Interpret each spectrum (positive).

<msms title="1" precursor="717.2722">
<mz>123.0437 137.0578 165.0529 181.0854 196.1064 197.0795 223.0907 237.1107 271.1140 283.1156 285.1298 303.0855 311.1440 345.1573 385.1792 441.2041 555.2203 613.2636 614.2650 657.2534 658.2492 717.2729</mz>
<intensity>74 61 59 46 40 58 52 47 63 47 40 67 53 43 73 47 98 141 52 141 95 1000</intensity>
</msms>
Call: Ion formula probably C34H46NaO15+. (p = 0.53). RT = 307 s.
Peak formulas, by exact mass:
123.0437: C7H7O2+
137.0578: C6H10NaO2+
165.0529: C7H10NaO3+
197.0795: C8H14NaO4+
237.1107: C11H18NaO4+
271.1140: C20H15O+
283.1156: C12H20NaO6+
345.1573: C16H25O8+
441.2041: C27H30NaO4+
555.2203: C28H36NaO10+
657.2534: C32H42NaO13+
717.2729: C34H46NaO15+ (precursor)
Structure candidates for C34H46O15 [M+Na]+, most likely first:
Nomilin glucoside, CC(=O)OC1CC(=O)OC(C)(C)C2CC(=O)C3(C)C(CCC(C)(C(OC4OC(CO)C(O)C(O)C4O)c4ccoc4)C34OC4C(=O)O)C12C: 0.16
other: 0.84

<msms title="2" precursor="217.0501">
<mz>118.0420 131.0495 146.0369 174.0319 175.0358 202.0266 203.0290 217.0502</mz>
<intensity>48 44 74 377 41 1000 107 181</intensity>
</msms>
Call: [M+H]+ of C12H8O4; probably Bergapten, COc1c2ccoc2cc2oc(=O)ccc12 or a near isomer. Likely class: Coumarins and derivatives. (p = 0.75). RT = 311 s.
Peak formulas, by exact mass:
131.0495: C9H7O+
217.0502: C12H9O4+ (precursor)
Structure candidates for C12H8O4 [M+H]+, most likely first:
Bergapten, COc1c2ccoc2cc2oc(=O)ccc12: 0.46
methoxsalen, COc1c2occc2cc2ccc(=O)oc12: 0.06
4-methoxyfuro[2,3-f]chromen-7-one, COc1cc2oc(=O)ccc2c2occc12: 0.06
other: 0.42

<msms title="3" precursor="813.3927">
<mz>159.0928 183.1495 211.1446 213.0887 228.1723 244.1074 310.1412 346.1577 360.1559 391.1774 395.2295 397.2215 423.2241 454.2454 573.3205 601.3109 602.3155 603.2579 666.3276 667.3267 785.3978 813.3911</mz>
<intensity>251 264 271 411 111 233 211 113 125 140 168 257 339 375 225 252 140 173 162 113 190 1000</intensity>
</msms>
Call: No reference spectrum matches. No confident formula. Neutral losses: CO to 785.3978. RT = 322 s

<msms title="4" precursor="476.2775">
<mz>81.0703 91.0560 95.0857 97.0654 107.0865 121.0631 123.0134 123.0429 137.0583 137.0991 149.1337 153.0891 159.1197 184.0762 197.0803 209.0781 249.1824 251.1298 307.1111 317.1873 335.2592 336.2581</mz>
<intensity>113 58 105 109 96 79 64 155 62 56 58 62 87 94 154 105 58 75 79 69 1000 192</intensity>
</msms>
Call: Ion formula probably C23H43NO7P+. (p = 0.73). RT = 385 s.
Peak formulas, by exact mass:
81.0703: C6H9+
95.0857: C7H11+
97.0654: C6H9O+
107.0865: C8H11+
149.1337: C11H17+
184.0762: C12H10NO+
197.0803: C10H13O4+
251.1298: C14H19O4+
317.1873: C16H30O4P+
335.2592: C21H35O3+

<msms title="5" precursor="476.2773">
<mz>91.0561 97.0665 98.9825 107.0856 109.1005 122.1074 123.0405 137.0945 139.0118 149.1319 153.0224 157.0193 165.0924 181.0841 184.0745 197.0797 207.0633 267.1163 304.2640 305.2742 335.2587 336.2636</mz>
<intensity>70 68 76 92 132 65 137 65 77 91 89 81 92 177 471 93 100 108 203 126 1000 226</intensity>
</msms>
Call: Ion formula probably C23H43NO7P+. (p = 0.76). RT = 389 s.
Peak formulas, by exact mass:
97.0665: C6H9O+
107.0856: C8H11+
109.1005: C8H13+
149.1319: C11H17+
165.0924: C10H13O2+
184.0745: C5H15NO4P+
304.2640: C20H34NO+
335.2587: C21H35O3+

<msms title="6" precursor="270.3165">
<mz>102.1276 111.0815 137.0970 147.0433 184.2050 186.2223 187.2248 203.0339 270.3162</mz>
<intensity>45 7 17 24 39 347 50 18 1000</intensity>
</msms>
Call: Ion formula C18H40N+; adduct and structure open. A better scan would help confirm this. (p = 0.96). RT = 402 s.
Peak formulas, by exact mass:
102.1276: C6H16N+
186.2223: C12H28N+
270.3162: C18H40N+ (precursor)

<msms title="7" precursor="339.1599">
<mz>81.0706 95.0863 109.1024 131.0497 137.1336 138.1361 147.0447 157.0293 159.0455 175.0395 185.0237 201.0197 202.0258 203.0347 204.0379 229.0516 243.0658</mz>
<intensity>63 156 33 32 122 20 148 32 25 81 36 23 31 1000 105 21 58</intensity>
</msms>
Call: [M+H]+ of C21H22O4; probably 8-geranyloxypsoralen, CC(C)=CCCC(C)=CCOc1c2occc2cc2ccc(=O)oc12 or a near isomer. (p = 0.71). RT = 456 s.
Peak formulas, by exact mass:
81.0706: C6H9+
95.0863: C7H11+
137.1336: C10H17+
147.0447: C9H7O2+
175.0395: C10H7O3+
203.0347: C11H7O4+
243.0658: C14H11O4+
Structure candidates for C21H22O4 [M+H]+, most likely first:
8-geranyloxypsoralen, CC(C)=CCCC(C)=CCOc1c2occc2cc2ccc(=O)oc12: 0.26
CC1=C(COc2c3occc3cc3ccc(=O)oc23)CC(C)(C)CC1: 0.08
other: 0.66

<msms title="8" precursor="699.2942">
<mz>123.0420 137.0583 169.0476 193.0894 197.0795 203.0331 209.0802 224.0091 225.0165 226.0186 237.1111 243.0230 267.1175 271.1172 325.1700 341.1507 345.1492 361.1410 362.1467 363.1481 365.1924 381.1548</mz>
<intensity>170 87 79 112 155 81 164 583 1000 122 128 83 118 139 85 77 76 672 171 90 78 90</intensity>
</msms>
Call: Ion formula C42H44NaO8+; adduct and structure open. A better scan would help confirm this. (p = 0.93). RT = 457 s.
Peak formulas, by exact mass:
123.0420: C5H8NaO2+
137.0583: C6H10NaO2+
169.0476: C6H10NaO4+
197.0795: C8H14NaO4+
203.0331: C9H8NaO4+
225.0165: C11H6NaO4+
237.1111: C11H18NaO4+
341.1507: C22H22NaO2+
361.1410: C21H22NaO4+

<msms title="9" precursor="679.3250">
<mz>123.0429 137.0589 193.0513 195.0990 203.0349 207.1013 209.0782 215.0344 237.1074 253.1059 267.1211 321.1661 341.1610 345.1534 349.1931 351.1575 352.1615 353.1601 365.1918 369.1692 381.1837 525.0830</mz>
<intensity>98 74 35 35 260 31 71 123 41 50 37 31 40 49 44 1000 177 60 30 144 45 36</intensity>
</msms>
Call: Ion formula probably C40H48NaO8+. (p = 0.60). RT = 481 s.
Peak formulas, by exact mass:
123.0429: C5H8NaO2+
137.0589: C6H10NaO2+
203.0349: C11H7O4+
209.0782: C9H14NaO4+
215.0344: C12H7O4+
253.1059: C11H18NaO5+
351.1575: C20H24NaO4+

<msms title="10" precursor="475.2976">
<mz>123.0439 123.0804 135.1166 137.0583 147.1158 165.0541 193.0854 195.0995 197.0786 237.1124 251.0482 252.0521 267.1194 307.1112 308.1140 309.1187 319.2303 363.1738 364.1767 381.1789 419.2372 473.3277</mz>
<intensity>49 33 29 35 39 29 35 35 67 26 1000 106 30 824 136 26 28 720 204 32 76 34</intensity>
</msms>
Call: Ion C28H44O4P+, likely [M+H]+ of C28H43O4P; structure open. Likely class: Organic phosphoric acids and derivatives. (p = 0.88). RT = 499 s.
Peak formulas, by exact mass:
307.1112: C16H20O4P+
363.1738: C20H28O4P+
419.2372: C24H36O4P+
Structure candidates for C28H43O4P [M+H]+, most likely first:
bis(2,4-ditert-butylphenyl) hydrogen phosphate, CC(C)(C)c1ccc(OP(=O)(O)Oc2ccc(C(C)(C)C)cc2C(C)(C)C)c(C(C)(C)C)c1: 0.30
bis(2,6-ditert-butylphenyl) hydrogen phosphate, CC(C)(C)c1cccc(C(C)(C)C)c1OP(=O)(O)Oc1c(C(C)(C)C)cccc1C(C)(C)C: 0.07
CC(C)(C)CC(C)(C)c1ccc(OP(=O)(O)Oc2ccc(C(C)(C)CC(C)(C)C)cc2)cc1: 0.04
bis(3,5-ditert-butylphenyl) hydrogen phosphate, CC(C)(C)c1cc(OP(=O)(O)Oc2cc(C(C)(C)C)cc(C(C)(C)C)c2)cc(C(C)(C)C)c1: 0.03
other: 0.56

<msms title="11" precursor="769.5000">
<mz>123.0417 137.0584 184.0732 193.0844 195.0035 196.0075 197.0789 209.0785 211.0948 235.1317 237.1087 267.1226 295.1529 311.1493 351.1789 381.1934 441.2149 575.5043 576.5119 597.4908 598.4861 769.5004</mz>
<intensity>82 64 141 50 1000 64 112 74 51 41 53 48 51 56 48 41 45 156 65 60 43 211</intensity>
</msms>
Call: Ion C40H75NaO10P+, likely [M+Na]+ of C40H75O10P; structure open. Likely class: Glycerophospholipids. (p = 0.90). RT = 612 s.
Peak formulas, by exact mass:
123.0417: C5H8NaO2+
137.0584: C6H10NaO2+
193.0844: C9H14NaO3+
195.0035: C3H9NaO6P+
197.0789: C8H14NaO4+
209.0785: C9H14NaO4+
211.0948: C9H16NaO4+
235.1317: C12H20NaO3+
295.1529: C14H24NaO5+
351.1789: C17H28NaO6+
381.1934: C20H29O7+
769.5004: C40H75NaO10P+ (precursor)

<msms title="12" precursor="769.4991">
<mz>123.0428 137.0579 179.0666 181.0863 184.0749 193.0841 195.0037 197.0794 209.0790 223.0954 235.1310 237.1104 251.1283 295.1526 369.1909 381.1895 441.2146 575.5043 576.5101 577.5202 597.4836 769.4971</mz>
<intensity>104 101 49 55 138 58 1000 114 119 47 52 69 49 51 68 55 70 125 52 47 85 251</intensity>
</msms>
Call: Ion C40H75NaO10P+, likely [M+Na]+ of C40H75O10P; structure open. (p = 0.77). RT = 614 s.
Peak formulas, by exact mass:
123.0428: C5H8NaO2+
137.0579: C6H10NaO2+
181.0863: C10H13O3+
193.0841: C9H14NaO3+
195.0037: C3H9NaO6P+
197.0794: C8H14NaO4+
209.0790: C9H14NaO4+
223.0954: C10H16NaO4+
235.1310: C12H20NaO3+
237.1104: C11H18NaO4+
295.1526: C14H24NaO5+
769.4971: C40H75NaO10P+ (precursor)

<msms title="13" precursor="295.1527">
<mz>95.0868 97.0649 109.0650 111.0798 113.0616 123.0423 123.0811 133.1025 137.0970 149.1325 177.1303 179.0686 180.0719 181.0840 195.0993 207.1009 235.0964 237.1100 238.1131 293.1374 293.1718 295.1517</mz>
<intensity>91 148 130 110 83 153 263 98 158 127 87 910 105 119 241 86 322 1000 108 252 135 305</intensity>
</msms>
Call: Ion formula probably C16H23O5+. The call may need more than this one scan. RT = 617 s

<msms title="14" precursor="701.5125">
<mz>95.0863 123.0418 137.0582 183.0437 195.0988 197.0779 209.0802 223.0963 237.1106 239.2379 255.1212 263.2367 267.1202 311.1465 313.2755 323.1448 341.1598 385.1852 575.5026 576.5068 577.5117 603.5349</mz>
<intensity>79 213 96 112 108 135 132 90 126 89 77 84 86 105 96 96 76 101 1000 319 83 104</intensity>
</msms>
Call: [M+H]+ of C39H73O8P; a weak lead is CCCCCC=CCC=CCCCCCCCC(=O)OCC(COP(=O)(O)OCC)OC(=O)CCCCCCCCCCCCCCC or something close to it. Likely class: Glycerophospholipids. (p = 0.52). RT = 629 s.
Peak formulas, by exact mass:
95.0863: C7H11+
209.0802: C11H13O4+
223.0963: C12H15O4+
239.2379: C16H31O+
263.2367: C18H31O+
313.2755: C19H37O3+
575.5026: C37H67O4+
603.5349: C39H71O4+
Structure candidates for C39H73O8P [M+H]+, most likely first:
1-palmitoyl-2-linoleoyl-glycero-3-phosphoethanol, CCCCCC=CCC=CCCCCCCCC(=O)OC(COC(=O)CCCCCCCCCCCCCCC)COP(=O)(O)OCC: 0.30
CCCCCC=CCC=CCCCCCCCC(=O)OCC(COP(=O)(O)OCC)OC(=O)CCCCCCCCCCCCCCC: 0.08
CCCCCCCC=CCCCCCCCC(=O)OCC(COP(=O)(O)OCC)OC(=O)CCCCCCCC=CCCCCCCC: 0.05
CCCCCCC=CCC=CCCCCCCCC(=O)OC(COC(=O)CCCCCCCCCCCCCC)COP(=O)(O)OCC: 0.04
CCCC=CCCCCCCCC(=O)OCC(COP(=O)(O)OCC)OC(=O)CCCCCCCCCC=CCCCCCCCCC: 0.04
other: 0.49

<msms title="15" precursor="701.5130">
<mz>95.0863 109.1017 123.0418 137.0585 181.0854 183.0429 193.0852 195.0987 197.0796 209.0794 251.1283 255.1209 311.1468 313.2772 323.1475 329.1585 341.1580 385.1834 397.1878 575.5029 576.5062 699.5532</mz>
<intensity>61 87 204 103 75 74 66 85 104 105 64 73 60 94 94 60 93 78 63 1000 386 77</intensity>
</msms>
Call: [M+H]+ of C39H73O8P; a weak lead is CCCCCC=CCC=CCCCCCCCC(=O)OCC(COP(=O)(O)OCC)OC(=O)CCCCCCCCCCCCCCC or something close to it. (p = 0.52). RT = 630 s.
Peak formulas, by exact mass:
95.0863: C7H11+
109.1017: C8H13+
181.0854: C10H13O3+
183.0429: C5H12O5P+
193.0852: C11H13O3+
251.1283: C14H19O4+
313.2772: C19H37O3+
575.5029: C37H67O4+
Structure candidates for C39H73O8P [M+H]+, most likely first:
1-palmitoyl-2-linoleoyl-glycero-3-phosphoethanol, CCCCCC=CCC=CCCCCCCCC(=O)OC(COC(=O)CCCCCCCCCCCCCCC)COP(=O)(O)OCC: 0.30
CCCCCC=CCC=CCCCCCCCC(=O)OCC(COP(=O)(O)OCC)OC(=O)CCCCCCCCCCCCCCC: 0.08
CCCCCCCC=CCCCCCCCC(=O)OCC(COP(=O)(O)OCC)OC(=O)CCCCCCCC=CCCCCCCC: 0.05
CCCCCCC=CCC=CCCCCCCCC(=O)OC(COC(=O)CCCCCCCCCCCCCC)COP(=O)(O)OCC: 0.04
CCCC=CCCCCCCCC(=O)OCC(COP(=O)(O)OCC)OC(=O)CCCCCCCCCC=CCCCCCCCCC: 0.04
other: 0.49

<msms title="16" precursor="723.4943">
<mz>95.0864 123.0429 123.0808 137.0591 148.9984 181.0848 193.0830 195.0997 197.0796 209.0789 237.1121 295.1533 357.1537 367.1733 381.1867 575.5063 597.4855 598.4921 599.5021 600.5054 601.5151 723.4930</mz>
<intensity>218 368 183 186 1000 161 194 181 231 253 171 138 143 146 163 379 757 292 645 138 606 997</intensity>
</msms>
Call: Ion formula probably C39H73NaO8P+. A better scan would help confirm this. (p = 0.73). RT = 638 s.
Peak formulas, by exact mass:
95.0864: C7H11+
123.0429: C5H8NaO2+
123.0808: C8H11O+
148.9984: C2H7NaO4P+
181.0848: C8H14NaO3+
193.0830: C9H14NaO3+
195.0997: C9H16NaO3+
197.0796: C8H14NaO4+
209.0789: C9H14NaO4+
599.5021: C37H68NaO4+
723.4930: C39H73NaO8P+ (precursor)
Structure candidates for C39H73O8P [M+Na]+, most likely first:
1-palmitoyl-2-linoleoyl-glycero-3-phosphoethanol, CCCCCC=CCC=CCCCCCCCC(=O)OC(COC(=O)CCCCCCCCCCCCCCC)COP(=O)(O)OCC: 0.12
CCCCC=CCC=CCCCCCCCC(=O)OC(COC(=O)CCCCCCCCCCCCCCCC)COP(=O)(O)OCC: 0.08
CCCCCC=CCC=CCCCCCCCC(=O)OC(COC(=O)C(C)CCCCCCCCCCCCC)COP(=O)(O)OCC: 0.07
CCCC=CCC=CCCCCCCCC(=O)OC(COC(=O)CCCCCCCCCCCCCCCCC)COP(=O)(O)OCC: 0.06
other: 0.67

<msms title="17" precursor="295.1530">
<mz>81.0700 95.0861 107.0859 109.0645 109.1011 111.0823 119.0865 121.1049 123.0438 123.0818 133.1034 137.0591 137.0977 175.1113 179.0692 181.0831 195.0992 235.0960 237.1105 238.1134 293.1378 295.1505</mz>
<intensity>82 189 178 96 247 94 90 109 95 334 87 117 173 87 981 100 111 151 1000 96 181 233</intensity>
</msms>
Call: Ion formula probably C16H23O5+. The call may need more than this one scan. RT = 648 s

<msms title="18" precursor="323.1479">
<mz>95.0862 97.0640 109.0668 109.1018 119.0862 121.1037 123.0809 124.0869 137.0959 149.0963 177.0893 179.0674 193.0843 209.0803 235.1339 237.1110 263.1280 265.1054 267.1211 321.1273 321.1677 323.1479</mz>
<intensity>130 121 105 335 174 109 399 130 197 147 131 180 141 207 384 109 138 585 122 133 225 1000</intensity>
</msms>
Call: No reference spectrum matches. Ranked ion formulas (unconfirmed): C15H24NaO6+ (score 0.09, explains 87%). Neutral losses: C2H4O2 to 263.1280, C6H10O4 to 177.0893. By mass alone: 119.0862 C9H11+, 109.1018 C8H13+, 95.0862 C7H11+. RT = 650 s

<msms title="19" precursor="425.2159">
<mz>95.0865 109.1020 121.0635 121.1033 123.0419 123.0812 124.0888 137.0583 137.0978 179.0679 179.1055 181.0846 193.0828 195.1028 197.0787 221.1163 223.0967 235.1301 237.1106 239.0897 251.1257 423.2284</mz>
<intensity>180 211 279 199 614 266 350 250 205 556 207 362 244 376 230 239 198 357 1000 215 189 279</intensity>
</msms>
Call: Ion C20H34NaO8+, likely [M+Na]+ of C20H34O8; structure open. (p = 0.88). RT = 654 s.
Peak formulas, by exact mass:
95.0865: C7H11+
109.1020: C8H13+
121.0635: C6H10NaO+
123.0419: C5H8NaO2+
123.0812: C8H11O+
137.0583: C6H10NaO2+
137.0978: C9H13O+
179.0679: C8H12NaO3+
179.1055: C9H16NaO2+
181.0846: C8H14NaO3+
193.0828: C9H14NaO3+
195.1028: C11H15O3+
197.0787: C8H14NaO4+
221.1163: C11H18NaO3+
235.1301: C12H20NaO3+
237.1106: C11H18NaO4+
239.0897: C10H16NaO5+
251.1257: C12H20NaO4+

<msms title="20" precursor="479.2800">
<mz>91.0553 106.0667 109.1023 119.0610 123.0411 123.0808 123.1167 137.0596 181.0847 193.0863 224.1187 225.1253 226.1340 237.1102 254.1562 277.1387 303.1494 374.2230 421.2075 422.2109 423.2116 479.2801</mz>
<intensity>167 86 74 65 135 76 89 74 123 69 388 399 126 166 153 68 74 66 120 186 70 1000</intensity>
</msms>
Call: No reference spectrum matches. No confident formula. By mass alone: 109.1023 C8H13+, 106.0667 C7H8N+, 91.0553 C7H7+. Often a marker: 91.0553 (benzyl or tropylium); isomers are possible. RT = 654 s

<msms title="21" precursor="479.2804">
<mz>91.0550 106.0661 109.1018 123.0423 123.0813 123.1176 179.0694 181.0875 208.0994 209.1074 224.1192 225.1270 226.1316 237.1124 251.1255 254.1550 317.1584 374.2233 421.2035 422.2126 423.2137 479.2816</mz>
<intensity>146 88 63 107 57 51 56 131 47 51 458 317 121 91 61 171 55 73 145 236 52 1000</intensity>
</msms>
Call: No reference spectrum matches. No confident formula. By mass alone: 123.1176 C9H15+, 109.1018 C8H13+, 106.0661 C7H8N+, 91.0550 C7H7+. Often a marker: 91.0550 (benzyl or tropylium); isomers are possible. RT = 656 s

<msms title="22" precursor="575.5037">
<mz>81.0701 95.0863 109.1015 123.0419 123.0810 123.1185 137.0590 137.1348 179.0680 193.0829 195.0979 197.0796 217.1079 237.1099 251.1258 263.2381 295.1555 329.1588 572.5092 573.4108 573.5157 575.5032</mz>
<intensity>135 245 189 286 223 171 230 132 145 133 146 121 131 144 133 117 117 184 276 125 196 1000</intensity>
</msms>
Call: Ion formula probably C37H67O4+. This ion alone may not settle the call. RT = 659 s

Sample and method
Source given for the study: food metagenome
Acquired on: maXis
This injection: extract: ethanol; material: food and beverage; method: C18 RP-UHPLC, Bruker maXis Impact Q-TOF, positive mode LC-MS/MS
Study: Global Foodomics dataset 3500
Tags: food
Accession: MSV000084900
